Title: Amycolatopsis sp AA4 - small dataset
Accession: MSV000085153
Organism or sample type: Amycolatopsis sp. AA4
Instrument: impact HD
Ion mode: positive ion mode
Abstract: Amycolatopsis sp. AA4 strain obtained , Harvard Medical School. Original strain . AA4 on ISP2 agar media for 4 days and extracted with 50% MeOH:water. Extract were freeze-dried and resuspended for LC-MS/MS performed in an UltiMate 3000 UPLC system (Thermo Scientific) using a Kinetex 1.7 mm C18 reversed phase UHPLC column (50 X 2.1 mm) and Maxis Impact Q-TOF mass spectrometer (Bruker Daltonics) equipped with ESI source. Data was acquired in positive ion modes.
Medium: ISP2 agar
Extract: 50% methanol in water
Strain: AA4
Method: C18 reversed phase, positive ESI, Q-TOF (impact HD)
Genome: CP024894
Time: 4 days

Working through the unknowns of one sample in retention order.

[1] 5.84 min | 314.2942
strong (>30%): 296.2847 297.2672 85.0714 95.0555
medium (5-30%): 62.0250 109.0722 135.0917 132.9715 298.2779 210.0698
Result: Losses from the precursor: NH3 to 297.2672.

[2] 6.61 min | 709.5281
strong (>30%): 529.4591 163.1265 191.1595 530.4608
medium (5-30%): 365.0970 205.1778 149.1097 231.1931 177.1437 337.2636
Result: Not annotated.

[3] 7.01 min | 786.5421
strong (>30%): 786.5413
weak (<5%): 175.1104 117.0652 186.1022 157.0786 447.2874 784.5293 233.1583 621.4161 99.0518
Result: Fragments with one fitting formula: 117.0652 C4H9N2O2+.

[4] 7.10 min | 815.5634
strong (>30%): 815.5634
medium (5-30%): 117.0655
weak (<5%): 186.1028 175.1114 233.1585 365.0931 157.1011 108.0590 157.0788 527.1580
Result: Fragments with one fitting formula: 157.1011 C12H13+, 117.0655 C4H9N2O2+.

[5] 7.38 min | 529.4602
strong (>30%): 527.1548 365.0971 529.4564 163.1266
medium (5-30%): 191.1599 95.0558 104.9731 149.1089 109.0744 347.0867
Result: Unknown.

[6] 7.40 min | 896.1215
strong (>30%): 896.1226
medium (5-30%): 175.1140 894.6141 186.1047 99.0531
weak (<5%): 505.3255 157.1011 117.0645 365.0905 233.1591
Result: Fragments with one fitting formula: 157.1011 C12H13+.

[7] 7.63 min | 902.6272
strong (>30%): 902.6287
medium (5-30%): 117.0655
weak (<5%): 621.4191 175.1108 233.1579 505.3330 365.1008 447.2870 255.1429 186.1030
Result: Fragments with one fitting formula: 117.0655 C4H9N2O2+.

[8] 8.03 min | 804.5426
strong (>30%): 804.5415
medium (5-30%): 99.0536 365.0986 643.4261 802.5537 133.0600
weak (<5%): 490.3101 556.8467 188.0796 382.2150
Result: Unassigned.

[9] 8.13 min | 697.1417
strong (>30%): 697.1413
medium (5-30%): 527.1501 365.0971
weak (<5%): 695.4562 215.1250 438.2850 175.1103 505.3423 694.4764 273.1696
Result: Best ion formula, uncertain: C28H34NaO17S+.

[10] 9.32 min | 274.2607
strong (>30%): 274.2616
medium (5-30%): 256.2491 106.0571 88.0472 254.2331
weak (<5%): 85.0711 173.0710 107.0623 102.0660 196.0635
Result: Losses from the precursor: H2O to 256.2491. Fragments with one fitting formula: 102.0660 C3H8N3O+.
